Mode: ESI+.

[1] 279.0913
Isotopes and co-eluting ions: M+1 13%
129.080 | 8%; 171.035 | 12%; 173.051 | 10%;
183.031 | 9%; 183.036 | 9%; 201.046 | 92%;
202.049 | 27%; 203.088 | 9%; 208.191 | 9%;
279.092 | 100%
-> [M+H]+ of C18H15OP; best candidate, uncertain: Triphenylphosphine oxide, O=P(c1ccccc1)(c1ccccc1)c1ccccc1. Class: Benzene and substituted derivatives. RT = 12.6 min Energy setting: 15.
Ranked candidates for C18H15OP [M+H]+: Triphenylphosphine oxide, O=P(c1ccccc1)(c1ccccc1)c1ccccc1 61%; not listed 39%
Peak assignments: 279.092 C18H16OP+ precursor; 201.046 C12H10OP+ (C6H6 lost)

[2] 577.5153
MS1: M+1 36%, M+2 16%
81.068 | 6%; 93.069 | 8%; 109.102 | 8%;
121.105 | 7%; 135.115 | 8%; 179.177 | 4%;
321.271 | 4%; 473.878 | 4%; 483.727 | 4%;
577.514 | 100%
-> Tentative composition C37H69O4+. This scan alone may not settle the call. RT = 12.6 min Energy setting: 15.

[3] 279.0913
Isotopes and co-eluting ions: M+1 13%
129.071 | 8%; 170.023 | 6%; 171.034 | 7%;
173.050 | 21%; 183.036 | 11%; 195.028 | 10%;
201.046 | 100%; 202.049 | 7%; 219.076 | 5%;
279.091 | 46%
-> [M+H]+ of C18H15OP, probably Triphenylphosphine oxide, O=P(c1ccccc1)(c1ccccc1)c1ccccc1. Class: Benzene and substituted derivatives. RT = 12.7 min Energy setting: 15.
Ranked candidates for C18H15OP [M+H]+: Triphenylphosphine oxide, O=P(c1ccccc1)(c1ccccc1)c1ccccc1 83%; not listed 17%
Peak assignments: 279.091 C18H16OP+ precursor; 201.046 C12H10OP+ (piece *P(=O)(c1ccccc1)c1ccccc1)

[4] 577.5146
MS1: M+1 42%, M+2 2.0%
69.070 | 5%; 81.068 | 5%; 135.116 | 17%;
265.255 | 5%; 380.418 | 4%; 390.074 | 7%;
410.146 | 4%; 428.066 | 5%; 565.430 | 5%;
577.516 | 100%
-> Tentative composition C37H69O4+. This scan alone may not settle the call. RT = 12.7 min Energy setting: 15.

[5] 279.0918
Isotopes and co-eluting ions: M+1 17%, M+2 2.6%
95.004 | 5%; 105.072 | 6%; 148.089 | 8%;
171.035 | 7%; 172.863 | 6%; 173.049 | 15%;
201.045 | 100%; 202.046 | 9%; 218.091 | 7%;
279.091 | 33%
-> Likely formula C18H15OP ([M+H]+, ion C18H16OP+). Class: Benzene and substituted derivatives. This scan alone may not settle the call. RT = 12.7 min Energy setting: 15.
Ranked candidates for C18H15OP [M+H]+: Triphenylphosphine oxide, O=P(c1ccccc1)(c1ccccc1)c1ccccc1 10%; not listed 90%
Peak assignments: 279.091 C18H16OP+ precursor; 201.045 C12H10OP+ (C6H6 lost)

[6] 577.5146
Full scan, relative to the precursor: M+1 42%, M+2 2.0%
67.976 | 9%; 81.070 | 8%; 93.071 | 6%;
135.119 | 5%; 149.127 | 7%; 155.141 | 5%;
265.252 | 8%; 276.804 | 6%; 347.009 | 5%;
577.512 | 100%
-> Tentative composition C37H69O4+. This scan alone may not settle the call. RT = 12.7 min Energy setting: 15.

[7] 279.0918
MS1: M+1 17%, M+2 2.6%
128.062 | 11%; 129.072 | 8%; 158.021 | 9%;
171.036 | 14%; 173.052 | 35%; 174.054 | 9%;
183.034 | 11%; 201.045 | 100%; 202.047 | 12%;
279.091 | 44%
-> [M+H]+ of C18H15OP; best candidate, uncertain: Triphenylphosphine oxide, O=P(c1ccccc1)(c1ccccc1)c1ccccc1. Class: Benzene and substituted derivatives. RT = 12.7 min Energy setting: 15.
Ranked candidates for C18H15OP [M+H]+: Triphenylphosphine oxide, O=P(c1ccccc1)(c1ccccc1)c1ccccc1 68%; not listed 32%
Peak assignments: 279.091 C18H16OP+ precursor; 201.045 C12H10OP+ (C6H6 lost)

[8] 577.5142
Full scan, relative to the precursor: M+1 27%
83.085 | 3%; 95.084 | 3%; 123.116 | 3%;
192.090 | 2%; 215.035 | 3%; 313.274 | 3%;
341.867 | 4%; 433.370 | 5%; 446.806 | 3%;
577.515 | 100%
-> Tentative composition C37H69O4+. This scan alone may not settle the call. RT = 12.7 min Energy setting: 15.

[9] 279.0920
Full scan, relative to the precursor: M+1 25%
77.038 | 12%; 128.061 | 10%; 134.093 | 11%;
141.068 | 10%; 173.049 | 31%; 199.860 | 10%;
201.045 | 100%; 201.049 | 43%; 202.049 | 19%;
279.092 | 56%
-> [M+H]+ of C18H15OP; best candidate, uncertain: Triphenylphosphine oxide, O=P(c1ccccc1)(c1ccccc1)c1ccccc1. Class: Benzene and substituted derivatives. This scan alone may not settle the call. RT = 12.7 min Energy setting: 15.
Ranked candidates for C18H15OP [M+H]+: Triphenylphosphine oxide, O=P(c1ccccc1)(c1ccccc1)c1ccccc1 57%; not listed 43%
Peak assignments: 279.092 C18H16OP+ precursor; 201.045 C12H10OP+ (C6H6 lost)

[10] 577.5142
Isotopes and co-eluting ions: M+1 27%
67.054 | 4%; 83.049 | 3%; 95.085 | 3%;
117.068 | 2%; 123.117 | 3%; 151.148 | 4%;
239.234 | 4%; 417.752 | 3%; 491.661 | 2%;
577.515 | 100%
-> Tentative composition C37H69O4+. This scan alone may not settle the call. RT = 12.7 min Energy setting: 15.

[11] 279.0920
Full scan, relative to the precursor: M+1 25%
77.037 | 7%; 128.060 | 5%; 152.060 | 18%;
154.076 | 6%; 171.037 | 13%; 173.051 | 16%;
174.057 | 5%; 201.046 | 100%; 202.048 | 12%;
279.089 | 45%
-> [M+H]+ of C18H15OP; best candidate, uncertain: Triphenylphosphine oxide, O=P(c1ccccc1)(c1ccccc1)c1ccccc1. Class: Benzene and substituted derivatives. RT = 12.7 min Energy setting: 15.
Ranked candidates for C18H15OP [M+H]+: Triphenylphosphine oxide, O=P(c1ccccc1)(c1ccccc1)c1ccccc1 61%; not listed 39%
Peak assignments: 279.089 C18H16OP+ precursor; 201.046 C12H10OP+ (C6H6 lost)

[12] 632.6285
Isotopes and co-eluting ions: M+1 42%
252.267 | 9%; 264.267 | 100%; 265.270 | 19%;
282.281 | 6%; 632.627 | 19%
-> Probably Cer 42:1;O2, C42H83NO3, as [M+H-H2O]+. RT = 12.7 min Energy setting: 15.
Peak assignments: 632.627 C42H82NO2+ precursor; 282.281 C18H36NO+; 264.267 C18H34N+; 252.267 C17H34N+

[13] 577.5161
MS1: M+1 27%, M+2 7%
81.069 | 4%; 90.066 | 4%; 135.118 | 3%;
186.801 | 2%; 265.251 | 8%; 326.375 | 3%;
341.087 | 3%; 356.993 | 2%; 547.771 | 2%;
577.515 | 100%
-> Tentative composition C37H69O4+. This scan alone may not settle the call. RT = 12.7 min Energy setting: 15.

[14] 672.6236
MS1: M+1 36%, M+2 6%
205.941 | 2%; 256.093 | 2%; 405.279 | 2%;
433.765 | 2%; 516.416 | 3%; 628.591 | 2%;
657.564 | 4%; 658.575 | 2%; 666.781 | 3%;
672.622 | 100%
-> Composition C42H83NNaO3+; not identified further. Another ion of the same compound would help confirm this. RT = 12.7 min Energy setting: 15.

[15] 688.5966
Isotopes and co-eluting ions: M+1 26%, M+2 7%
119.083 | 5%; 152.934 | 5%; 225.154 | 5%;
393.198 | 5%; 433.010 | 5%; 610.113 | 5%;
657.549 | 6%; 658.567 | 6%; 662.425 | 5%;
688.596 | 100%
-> Tentative composition C42H83KNO3+. Another ion of the same compound would help confirm this. RT = 12.7 min Energy setting: 15.

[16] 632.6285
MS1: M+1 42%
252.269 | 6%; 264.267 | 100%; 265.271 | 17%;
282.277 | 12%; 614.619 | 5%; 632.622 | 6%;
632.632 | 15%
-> Probably Cer 42:1;O2, C42H83NO3, as [M+H-H2O]+. RT = 12.7 min Energy setting: 15.
Peak assignments: 632.632 C42H82NO2+ precursor; 614.619 C42H80NO+ (H2O lost); 282.277 C18H36NO+; 264.267 C18H34N+; 252.269 C17H34N+

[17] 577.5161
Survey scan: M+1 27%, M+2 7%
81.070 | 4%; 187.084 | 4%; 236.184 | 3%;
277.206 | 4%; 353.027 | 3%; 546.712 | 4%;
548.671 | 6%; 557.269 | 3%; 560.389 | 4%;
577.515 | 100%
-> Tentative composition C37H69O4+. This scan alone may not settle the call. RT = 12.8 min Energy setting: 15.

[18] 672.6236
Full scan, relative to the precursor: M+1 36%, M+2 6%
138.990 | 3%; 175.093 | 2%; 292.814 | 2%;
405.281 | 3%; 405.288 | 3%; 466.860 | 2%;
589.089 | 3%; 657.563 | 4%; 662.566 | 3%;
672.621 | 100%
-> Composition C42H83NNaO3+; not identified further. Another ion of the same compound would help confirm this. RT = 12.8 min Energy setting: 15.

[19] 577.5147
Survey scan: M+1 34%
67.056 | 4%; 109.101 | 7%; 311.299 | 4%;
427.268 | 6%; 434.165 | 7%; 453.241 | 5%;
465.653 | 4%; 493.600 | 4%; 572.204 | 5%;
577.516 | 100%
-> Tentative composition C37H69O4+. This scan alone may not settle the call. RT = 12.8 min Energy setting: 15.

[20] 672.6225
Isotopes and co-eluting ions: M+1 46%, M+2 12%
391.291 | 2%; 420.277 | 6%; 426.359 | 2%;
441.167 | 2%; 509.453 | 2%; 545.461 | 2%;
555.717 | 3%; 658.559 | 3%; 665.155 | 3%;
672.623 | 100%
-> Tentative composition C42H83NNaO3+. Another ion of the same compound would help confirm this. RT = 12.8 min Energy setting: 15.

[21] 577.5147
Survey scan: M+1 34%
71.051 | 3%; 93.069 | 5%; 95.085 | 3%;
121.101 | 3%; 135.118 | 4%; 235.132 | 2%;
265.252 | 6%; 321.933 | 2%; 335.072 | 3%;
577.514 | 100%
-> Tentative composition C37H69O4+. This scan alone may not settle the call. RT = 12.8 min Energy setting: 15.

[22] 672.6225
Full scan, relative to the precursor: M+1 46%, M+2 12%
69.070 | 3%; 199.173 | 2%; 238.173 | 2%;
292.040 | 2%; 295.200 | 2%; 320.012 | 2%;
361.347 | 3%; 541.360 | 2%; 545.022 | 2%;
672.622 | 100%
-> Tentative composition C42H83NNaO3+. Another ion of the same compound would help confirm this. RT = 12.8 min Energy setting: 15.

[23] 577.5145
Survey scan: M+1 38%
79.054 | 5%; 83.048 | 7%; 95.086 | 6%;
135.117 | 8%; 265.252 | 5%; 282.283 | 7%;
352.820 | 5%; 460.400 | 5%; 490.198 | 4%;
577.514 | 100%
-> Composition C37H69O4+; not identified further. This scan alone may not settle the call. RT = 12.8 min Energy setting: 15.

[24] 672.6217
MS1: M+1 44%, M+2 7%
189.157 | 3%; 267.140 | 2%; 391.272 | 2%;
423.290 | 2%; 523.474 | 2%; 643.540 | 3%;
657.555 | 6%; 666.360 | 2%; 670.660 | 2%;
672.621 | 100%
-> Tentative composition C42H83NNaO3+. Another ion of the same compound would help confirm this. RT = 12.8 min Energy setting: 15.

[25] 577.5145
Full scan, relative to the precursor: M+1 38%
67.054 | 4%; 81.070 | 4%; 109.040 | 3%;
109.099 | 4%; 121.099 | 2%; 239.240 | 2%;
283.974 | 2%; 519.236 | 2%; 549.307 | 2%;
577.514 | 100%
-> Composition C37H69O4+; not identified further. This scan alone may not settle the call. RT = 12.8 min Energy setting: 15.

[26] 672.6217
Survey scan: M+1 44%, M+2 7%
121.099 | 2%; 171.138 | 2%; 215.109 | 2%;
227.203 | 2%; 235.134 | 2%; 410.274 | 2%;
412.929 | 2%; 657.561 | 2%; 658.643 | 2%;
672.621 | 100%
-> Tentative composition C42H83NNaO3+. Another ion of the same compound would help confirm this. RT = 12.8 min Energy setting: 15.

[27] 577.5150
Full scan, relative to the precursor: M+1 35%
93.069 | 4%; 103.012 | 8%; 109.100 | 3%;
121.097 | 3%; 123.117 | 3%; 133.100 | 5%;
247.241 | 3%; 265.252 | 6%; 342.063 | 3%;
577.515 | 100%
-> Tentative composition C37H69O4+. This scan alone may not settle the call. RT = 12.9 min Energy setting: 15.

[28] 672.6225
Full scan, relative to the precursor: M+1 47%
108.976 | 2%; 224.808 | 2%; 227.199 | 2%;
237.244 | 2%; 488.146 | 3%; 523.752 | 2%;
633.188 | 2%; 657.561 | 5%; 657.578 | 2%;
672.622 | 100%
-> Composition C42H83NNaO3+; not identified further. Another ion of the same compound would help confirm this. RT = 12.9 min Energy setting: 15.

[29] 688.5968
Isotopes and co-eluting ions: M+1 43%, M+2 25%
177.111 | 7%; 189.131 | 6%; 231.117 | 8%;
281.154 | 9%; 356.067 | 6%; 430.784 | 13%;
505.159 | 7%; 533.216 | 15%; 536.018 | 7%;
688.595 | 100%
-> Tentative composition C42H83KNO3+. Another ion of the same compound would help confirm this. RT = 12.9 min Energy setting: 15.

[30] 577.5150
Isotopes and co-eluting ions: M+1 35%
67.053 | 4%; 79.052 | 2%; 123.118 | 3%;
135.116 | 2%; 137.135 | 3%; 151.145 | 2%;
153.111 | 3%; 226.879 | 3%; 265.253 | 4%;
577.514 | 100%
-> Tentative composition C37H69O4+. This scan alone may not settle the call. RT = 12.9 min Energy setting: 15.

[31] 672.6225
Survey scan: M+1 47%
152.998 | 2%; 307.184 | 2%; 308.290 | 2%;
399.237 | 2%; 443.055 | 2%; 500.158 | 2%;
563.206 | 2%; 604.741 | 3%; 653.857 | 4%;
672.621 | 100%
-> Composition C42H83NNaO3+; not identified further. Another ion of the same compound would help confirm this. RT = 12.9 min Energy setting: 15.

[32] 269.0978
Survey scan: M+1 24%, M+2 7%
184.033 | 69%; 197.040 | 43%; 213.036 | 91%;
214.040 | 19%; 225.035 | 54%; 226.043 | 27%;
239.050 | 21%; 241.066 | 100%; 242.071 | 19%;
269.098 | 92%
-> [M+H]+ of C17H16OS; best candidate, uncertain: 2,4-Diethyl-thioxanthen-9-one, CCc1cc(CC)c2sc3ccccc3c(=O)c2c1. This scan alone may not settle the call. RT = 12.9 min Energy setting: 15.
Ranked candidates for C17H16OS [M+H]+: 2,4-Diethyl-thioxanthen-9-one, CCc1cc(CC)c2sc3ccccc3c(=O)c2c1 50%; 1,2-diethylthioxanthen-9-one, CCc1ccc2sc3ccccc3c(=O)c2c1CC 4%; not listed 46%
Peak assignments: 269.098 C17H17OS+ precursor; 241.066 C15H13OS+ (C2H4 lost); 239.050 C15H11OS+ (C2H6 lost); 225.035 C14H9OS+ (C3H8 lost); 213.036 C13H9OS+ (C4H8 lost); 197.040 C13H9S+ (C4H8O lost)

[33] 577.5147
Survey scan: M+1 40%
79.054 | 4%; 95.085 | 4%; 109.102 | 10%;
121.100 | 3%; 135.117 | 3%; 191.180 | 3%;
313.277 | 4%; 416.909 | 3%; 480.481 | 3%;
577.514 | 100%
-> Composition C37H69O4+; not identified further. This scan alone may not settle the call. RT = 12.9 min Energy setting: 15.

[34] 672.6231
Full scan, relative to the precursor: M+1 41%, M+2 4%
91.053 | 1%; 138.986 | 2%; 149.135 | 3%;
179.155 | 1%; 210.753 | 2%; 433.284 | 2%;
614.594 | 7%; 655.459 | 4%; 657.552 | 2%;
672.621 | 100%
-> Composition C42H83NNaO3+; not identified further. Another ion of the same compound would help confirm this. RT = 12.9 min Energy setting: 15.

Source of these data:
Mass spectrometer: Waters SYNAPT G2-S
